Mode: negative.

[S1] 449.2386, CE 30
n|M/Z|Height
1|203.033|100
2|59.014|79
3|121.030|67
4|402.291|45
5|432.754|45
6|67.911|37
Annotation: Ion formula probably C21H37O10-. This ion alone may not settle the call. Some main peaks are unassigned, so the spectrum may be mixed. The spectrum may be mixed. It comes off at 1584 s.

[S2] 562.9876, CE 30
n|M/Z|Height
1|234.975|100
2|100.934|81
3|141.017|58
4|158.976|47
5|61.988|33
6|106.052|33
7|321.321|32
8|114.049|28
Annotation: Likely inorganic or metal-containing ion. Estimated probability 0.80. The spectrum may be mixed. It comes off at 1584 s.

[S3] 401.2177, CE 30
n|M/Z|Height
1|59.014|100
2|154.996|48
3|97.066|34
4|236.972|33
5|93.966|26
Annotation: Ion formula probably C20H33O8-. Estimated probability 0.89. The spectrum may be mixed. It comes off at 1584 s.
Fragment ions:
  59.014: C2H3O2-
  97.066: C6H9O-

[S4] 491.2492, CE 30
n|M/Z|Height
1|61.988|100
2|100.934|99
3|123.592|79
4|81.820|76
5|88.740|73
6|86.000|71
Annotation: Ion formula probably C23H39O11-. This ion alone may not settle the call. Some main peaks are unassigned, so the spectrum may be mixed. The spectrum may be mixed. It comes off at 1584 s.

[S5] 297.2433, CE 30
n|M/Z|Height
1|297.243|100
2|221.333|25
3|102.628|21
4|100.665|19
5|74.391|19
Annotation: Ion formula probably C18H33O3-. This scan alone may not settle the call. The spectrum may be mixed. It comes off at 1584 s.

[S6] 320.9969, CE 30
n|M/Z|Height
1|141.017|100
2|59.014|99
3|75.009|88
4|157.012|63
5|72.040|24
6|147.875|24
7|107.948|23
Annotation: Reads as salt cluster ion (C8H12O8Na2K-). Estimated probability 0.96. The spectrum may be mixed. It comes off at 1584 s.

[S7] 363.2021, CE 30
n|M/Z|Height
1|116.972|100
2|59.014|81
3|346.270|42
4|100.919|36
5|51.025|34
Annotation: Ion formula C17H31O8-; adduct and structure open. This ion alone may not settle the call. Some main peaks are unassigned, so the spectrum may be mixed. The spectrum may be mixed. It comes off at 1584 s.

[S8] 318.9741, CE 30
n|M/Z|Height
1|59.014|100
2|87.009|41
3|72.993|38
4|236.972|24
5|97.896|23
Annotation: Not annotated. The spectrum may be mixed. It comes off at 1584 s.

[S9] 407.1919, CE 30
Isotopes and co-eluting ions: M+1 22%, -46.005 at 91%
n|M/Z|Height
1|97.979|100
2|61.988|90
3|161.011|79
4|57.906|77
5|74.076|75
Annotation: Ion formula probably C18H31O10-. This scan alone may not settle the call. Some main peaks are unassigned, so the spectrum may be mixed. It comes off at 1585 s.

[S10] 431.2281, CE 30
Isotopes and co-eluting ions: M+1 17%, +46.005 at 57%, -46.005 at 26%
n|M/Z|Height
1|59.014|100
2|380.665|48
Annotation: Ion formula probably C21H35O9-. This ion alone may not settle the call. Estimated probability 0.81. It comes off at 1585 s.
Fragment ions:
  59.014: C2H3O2-

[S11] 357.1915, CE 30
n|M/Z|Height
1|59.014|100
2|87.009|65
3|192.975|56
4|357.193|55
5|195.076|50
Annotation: Ion formula probably C18H29O7-. Estimated probability 0.84. The spectrum may be mixed. It comes off at 1585 s.
Fragment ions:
  59.014: C2H3O2-
  87.009: C3H3O3-
  357.193: precursor

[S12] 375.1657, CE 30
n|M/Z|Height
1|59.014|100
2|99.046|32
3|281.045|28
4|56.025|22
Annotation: Ion formula probably C17H27O9-. Estimated probability 0.88. The spectrum may be mixed. It comes off at 1585 s.
Fragment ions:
  59.014: C2H3O2-
  99.046: C5H7O2-

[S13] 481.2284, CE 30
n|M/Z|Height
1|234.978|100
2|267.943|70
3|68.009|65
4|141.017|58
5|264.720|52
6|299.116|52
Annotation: Ion formula probably C21H37O12-. This ion alone may not settle the call. Some main peaks are unassigned, so the spectrum may be mixed. The spectrum may be mixed. It comes off at 1586 s.

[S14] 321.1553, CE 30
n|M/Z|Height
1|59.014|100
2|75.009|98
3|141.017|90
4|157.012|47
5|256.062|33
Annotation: Ion formula probably C14H25O8-. This scan alone may not settle the call. Estimated probability 0.84. The spectrum may be mixed. It comes off at 1586 s.
Fragment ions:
  59.014: C2H3O2-
  75.009: C2H3O3-

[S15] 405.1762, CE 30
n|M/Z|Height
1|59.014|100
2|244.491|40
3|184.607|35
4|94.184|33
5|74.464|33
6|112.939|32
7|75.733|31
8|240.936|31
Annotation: Ion formula C18H29O10-; adduct and structure open. Some main peaks are unassigned, so the spectrum may be mixed. The spectrum may be mixed. It comes off at 1586 s.

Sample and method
Sample origin: Caenorhabditis elegans
MS platform: Thermo Orbitrap ID-X Tribrid
Study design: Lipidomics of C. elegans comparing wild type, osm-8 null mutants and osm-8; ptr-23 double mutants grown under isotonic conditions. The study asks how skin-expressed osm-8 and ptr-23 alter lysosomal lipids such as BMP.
Run details: genotype: osm-8(dr170) mutant; medium: NGM plates with OP50, 51 mM NaCl; time: day 1 adult; material: whole worms (day 1 adults); method: negative mode lipidomics, C18
Study: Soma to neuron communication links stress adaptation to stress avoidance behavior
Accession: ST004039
